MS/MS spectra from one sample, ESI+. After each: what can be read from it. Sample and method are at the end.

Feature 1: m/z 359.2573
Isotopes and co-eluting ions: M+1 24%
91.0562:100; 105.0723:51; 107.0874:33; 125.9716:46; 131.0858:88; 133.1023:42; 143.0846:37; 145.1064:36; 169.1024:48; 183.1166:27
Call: Best ion formula, uncertain: C23H35O3+. A better scan would help confirm this. Some main peaks are unassigned, so the spectrum may be mixed. It comes off at 494 s. CE 15.

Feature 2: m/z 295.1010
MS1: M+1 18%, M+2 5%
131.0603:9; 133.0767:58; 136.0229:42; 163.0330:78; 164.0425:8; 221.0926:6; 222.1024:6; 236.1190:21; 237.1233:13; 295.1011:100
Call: Formula candidates: C16H15N4S+, score 0.90. If right, neutral C16H14N4S, [M+H]+. It comes off at 498 s. CE 15.

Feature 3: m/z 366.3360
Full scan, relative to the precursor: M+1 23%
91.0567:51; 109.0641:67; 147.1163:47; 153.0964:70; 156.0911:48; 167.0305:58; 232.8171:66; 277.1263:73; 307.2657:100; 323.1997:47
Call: Losses from the precursor: C3H9N to 307.2657. It comes off at 499 s. CE 15.

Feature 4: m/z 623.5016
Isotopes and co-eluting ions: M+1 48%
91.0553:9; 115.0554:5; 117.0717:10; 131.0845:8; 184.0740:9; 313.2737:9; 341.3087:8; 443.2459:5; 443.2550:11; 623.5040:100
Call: No confident match or formula. It comes off at 506 s. CE 15.

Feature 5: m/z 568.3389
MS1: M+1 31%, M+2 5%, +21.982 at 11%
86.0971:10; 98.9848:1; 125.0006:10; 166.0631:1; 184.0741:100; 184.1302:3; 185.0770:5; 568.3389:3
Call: Likely the lipid LPC 22:6 (C30H50NO7P, [M+H]+). It comes off at 510 s. CE 15.

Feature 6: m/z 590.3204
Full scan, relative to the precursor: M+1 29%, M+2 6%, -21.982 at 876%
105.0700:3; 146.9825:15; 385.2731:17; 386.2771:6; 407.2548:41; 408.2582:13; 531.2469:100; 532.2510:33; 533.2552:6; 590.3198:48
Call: The ion is C30H50NNaO7P+. It comes off at 511 s. CE 15.

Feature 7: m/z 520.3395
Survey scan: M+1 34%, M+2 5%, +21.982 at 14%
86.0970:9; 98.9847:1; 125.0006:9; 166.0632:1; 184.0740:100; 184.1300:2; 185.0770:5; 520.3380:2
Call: Likely the lipid LPC 18:2 (C26H50NO7P, [M+H]+). It comes off at 513 s. CE 15.

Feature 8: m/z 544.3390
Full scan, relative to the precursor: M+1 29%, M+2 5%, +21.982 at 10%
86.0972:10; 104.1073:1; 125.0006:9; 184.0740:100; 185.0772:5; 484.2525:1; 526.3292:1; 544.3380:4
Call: Tentatively the lipid LPC 20:4 (C28H50NO7P, [M+H]+). It comes off at 514 s. CE 15.

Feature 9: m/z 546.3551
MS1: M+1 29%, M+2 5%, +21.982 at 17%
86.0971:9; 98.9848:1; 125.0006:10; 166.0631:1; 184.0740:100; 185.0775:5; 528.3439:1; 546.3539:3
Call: Likely the lipid LPC 20:3 (C28H52NO7P, [M+H]+). It comes off at 526 s. CE 15.

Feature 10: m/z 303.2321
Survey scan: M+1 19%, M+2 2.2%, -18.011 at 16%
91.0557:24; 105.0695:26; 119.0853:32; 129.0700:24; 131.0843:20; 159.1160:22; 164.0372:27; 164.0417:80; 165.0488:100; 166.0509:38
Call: The ion is C20H31O2+. A better scan would help confirm this. Some main peaks are unassigned, so the spectrum may be mixed. It comes off at 533 s. CE 15.

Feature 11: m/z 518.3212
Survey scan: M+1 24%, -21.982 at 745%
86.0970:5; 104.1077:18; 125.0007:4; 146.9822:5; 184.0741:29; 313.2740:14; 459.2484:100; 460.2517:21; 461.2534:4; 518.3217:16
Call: The ion is C24H50NNaO7P+. It comes off at 536 s. CE 15.

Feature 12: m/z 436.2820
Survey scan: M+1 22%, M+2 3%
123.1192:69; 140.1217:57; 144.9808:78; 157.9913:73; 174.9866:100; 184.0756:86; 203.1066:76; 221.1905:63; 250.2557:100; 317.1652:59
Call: Best ion formula, uncertain: C21H43NO6P+. This ion alone may not settle the call. Some main peaks are unassigned, so the spectrum may be mixed. It comes off at 538 s. CE 15.

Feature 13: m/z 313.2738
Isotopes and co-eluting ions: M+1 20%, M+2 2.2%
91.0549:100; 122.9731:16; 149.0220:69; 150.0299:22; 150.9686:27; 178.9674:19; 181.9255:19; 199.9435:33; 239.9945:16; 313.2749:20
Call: Best ion formula, uncertain: C19H37O3+. May be an in-source fragment. It comes off at 538 s. CE 15.

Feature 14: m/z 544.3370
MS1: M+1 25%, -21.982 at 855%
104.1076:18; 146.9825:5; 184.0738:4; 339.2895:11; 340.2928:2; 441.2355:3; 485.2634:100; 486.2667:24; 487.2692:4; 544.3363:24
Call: The ion is C26H52NNaO7P+. It comes off at 544 s. CE 15.

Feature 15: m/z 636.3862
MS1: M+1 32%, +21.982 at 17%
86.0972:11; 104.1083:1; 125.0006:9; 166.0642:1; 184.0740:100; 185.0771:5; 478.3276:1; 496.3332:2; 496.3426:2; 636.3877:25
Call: Best ion formula, uncertain: C31H59NO10P+. It comes off at 545 s. CE 15.

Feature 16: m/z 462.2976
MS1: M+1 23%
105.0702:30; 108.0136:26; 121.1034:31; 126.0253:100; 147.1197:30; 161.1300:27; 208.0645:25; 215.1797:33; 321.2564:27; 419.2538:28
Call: Best ion formula, uncertain: C23H45NO6P+. This ion alone may not settle the call. It comes off at 545 s. CE 15.

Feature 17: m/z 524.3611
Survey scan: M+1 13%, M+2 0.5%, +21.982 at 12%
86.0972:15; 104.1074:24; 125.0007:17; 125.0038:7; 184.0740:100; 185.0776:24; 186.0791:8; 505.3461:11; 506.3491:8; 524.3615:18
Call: Best ion formula, uncertain: C26H53NO7P+. Class: Glycerophospholipids. The selected precursor is its M+2 isotope peak. It comes off at 546 s. CE 15.

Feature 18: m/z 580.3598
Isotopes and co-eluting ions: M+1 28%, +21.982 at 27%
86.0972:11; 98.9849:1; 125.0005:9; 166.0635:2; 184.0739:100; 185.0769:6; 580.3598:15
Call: Ion C28H55NO9P+, likely [M+H]+ of C28H54NO9P; structure open. Class: Glycerophospholipids. It comes off at 550 s. CE 15.

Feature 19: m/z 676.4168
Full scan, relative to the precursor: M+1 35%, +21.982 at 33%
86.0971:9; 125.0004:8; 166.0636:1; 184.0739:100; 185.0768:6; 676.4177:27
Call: Likely the lipid PC 26:3;O2 (C34H62NO10P, [M+H]+). It comes off at 553 s. CE 15.

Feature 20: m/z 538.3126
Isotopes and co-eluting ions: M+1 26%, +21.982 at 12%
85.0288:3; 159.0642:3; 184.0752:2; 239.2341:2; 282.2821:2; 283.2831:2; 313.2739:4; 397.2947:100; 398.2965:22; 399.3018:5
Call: Losses from the precursor: C2H8NO4P to 397.2947. The ion is C25H49NO9P+. A better scan would help confirm this. It comes off at 554 s. CE 15.

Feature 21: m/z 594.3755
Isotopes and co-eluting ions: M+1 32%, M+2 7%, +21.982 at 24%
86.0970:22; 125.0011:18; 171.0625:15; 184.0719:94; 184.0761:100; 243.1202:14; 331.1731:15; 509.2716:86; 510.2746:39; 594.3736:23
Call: Likely the lipid PC 21:1;O (C29H56NO9P, [M+H]+). It comes off at 559 s. CE 15.

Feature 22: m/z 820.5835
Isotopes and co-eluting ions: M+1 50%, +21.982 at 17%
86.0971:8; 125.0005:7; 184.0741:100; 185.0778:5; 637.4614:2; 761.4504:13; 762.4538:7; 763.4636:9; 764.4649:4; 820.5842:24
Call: Best ion formula, uncertain: C47H83NO8P+. It comes off at 566 s. CE 15.

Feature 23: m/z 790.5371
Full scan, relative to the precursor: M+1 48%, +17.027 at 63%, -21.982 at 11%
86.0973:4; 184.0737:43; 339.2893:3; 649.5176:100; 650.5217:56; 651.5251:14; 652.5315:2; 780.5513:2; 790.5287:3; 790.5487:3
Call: The ion is C45H77NO8P+. It comes off at 568 s. CE 15.

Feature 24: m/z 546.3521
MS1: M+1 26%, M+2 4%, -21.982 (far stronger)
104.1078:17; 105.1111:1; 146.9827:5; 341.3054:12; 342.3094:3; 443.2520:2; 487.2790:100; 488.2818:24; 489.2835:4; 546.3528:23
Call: The ion is C26H54NNaO7P+. A better scan would help confirm this. It comes off at 574 s. CE 15.

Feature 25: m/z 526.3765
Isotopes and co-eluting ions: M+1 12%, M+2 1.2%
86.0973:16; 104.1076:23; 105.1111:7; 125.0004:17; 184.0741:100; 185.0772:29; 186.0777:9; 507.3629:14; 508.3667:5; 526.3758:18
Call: The ion is C26H55NO7P+. Class: Glycerophospholipids. The selected precursor is its M+2 isotope peak. It comes off at 575 s. CE 15.

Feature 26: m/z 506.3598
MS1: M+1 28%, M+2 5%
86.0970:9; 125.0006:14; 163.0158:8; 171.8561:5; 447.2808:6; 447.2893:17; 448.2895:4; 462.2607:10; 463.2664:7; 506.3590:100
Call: Losses from the precursor: C3H9N to 447.2893. It comes off at 576 s. CE 15.

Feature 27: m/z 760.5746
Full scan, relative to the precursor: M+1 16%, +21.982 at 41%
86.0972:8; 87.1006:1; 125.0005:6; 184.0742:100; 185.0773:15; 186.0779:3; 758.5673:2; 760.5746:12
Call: Tentatively the lipid PC 34:2 (C42H80NO8P, [M+H]+). The selected precursor is its M+2 isotope peak. It comes off at 583 s. CE 15.

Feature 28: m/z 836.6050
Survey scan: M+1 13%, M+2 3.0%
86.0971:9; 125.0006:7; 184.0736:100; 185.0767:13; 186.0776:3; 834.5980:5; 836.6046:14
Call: Tentatively the lipid PC 40:6 (C48H84NO8P, [M+H]+). The selected precursor is its M+2 isotope peak. It comes off at 632 s. CE 15.

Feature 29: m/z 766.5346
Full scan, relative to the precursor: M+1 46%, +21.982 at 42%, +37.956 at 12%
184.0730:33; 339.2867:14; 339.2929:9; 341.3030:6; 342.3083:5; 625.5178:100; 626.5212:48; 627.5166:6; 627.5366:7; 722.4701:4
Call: Losses from the precursor: C2H8NO4P to 625.5178. The ion is C43H77NO8P+. It comes off at 657 s. CE 15.

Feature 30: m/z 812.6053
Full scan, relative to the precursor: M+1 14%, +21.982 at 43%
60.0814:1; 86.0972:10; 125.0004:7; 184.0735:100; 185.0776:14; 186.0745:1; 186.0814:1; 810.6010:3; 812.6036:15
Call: Tentatively the lipid PC 38:4 (C46H84NO8P, [M+H]+). The selected precursor is its M+2 isotope peak. It comes off at 705 s. CE 15.

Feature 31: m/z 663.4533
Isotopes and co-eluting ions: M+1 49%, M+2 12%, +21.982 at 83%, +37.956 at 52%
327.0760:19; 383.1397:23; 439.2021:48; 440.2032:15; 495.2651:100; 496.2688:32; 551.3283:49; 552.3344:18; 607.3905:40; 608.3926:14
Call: The ion is C42H64O4P+. A better scan would help confirm this. It comes off at 707 s. CE 15.

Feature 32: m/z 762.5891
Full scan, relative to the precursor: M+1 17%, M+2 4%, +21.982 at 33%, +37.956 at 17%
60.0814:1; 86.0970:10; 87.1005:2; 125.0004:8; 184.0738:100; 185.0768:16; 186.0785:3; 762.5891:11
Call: Likely the lipid PC 34:1 (C42H82NO8P, [M+H]+). The selected precursor is its M+2 isotope peak. It comes off at 745 s. CE 15.

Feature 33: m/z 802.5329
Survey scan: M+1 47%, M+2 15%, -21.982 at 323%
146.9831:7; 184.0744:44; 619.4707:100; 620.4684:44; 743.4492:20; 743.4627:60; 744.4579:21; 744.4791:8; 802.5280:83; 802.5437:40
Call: Losses from the precursor: C3H9N to 743.4627. It comes off at 752 s. CE 15.

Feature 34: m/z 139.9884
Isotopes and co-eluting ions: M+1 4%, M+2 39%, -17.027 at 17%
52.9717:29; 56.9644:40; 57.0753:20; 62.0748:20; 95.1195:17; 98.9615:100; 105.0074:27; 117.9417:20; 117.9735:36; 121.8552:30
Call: Reads as inorganic or metal-containing ion. A better scan would help confirm this. It comes off at 810 s. CE 15.

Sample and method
Mass spectrometer: Waters SYNAPT G2-S
